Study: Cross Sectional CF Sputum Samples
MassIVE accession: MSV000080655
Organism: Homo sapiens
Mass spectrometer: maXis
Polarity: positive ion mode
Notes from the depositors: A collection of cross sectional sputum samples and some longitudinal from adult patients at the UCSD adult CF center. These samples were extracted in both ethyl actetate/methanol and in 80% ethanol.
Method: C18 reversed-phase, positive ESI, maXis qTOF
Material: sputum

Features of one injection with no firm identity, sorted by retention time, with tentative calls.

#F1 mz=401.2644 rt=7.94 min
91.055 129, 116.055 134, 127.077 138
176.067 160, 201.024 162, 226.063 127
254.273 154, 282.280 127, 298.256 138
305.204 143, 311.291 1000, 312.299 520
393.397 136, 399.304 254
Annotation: Small ions: 91.055 C7H7+.

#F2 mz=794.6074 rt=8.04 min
129.996 64, 137.163 59, 173.078 61
175.132 60 <C9H19O3+>, 184.072 1000 <C5H15NO4P+>, 185.080 112 <C9H13O4+>
314.988 61, 409.178 67, 467.334 65
474.339 64, 492.398 62, 606.561 78
735.524 86, 791.584 65
Annotation: Likely the lipid PC O-38:5 (C46H84NO7P, [M+H]+). (p = 0.74)

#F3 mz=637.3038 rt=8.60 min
147.117 89 <C11H15+>, 227.043 82, 239.049 69
295.108 67, 337.021 273, 393.083 232 <C15H23O8P2+>
394.090 165, 449.149 67 <C19H31O8P2+>, 469.112 82
525.178 379 <C25H35O8P2+>, 526.177 118, 581.239 1000 <C29H43O8P2+ (loss of C4H8)>
582.245 243, 637.302 285 <C33H51O8P2+ (precursor)>
Annotation: Tentative composition C33H51O8P2+. (p = 0.58).
Possible structures for C33H50O8P2 [M+H]+ (probability): CC(C)(C)c1ccc(OP2(=O)OCC3(CO2)COP(=O)(Oc2ccc(C(C)(C)C)cc2C(C)(C)C)OC3)c(C(C)(C)C)c1, p=0.47 | other, p=0.53
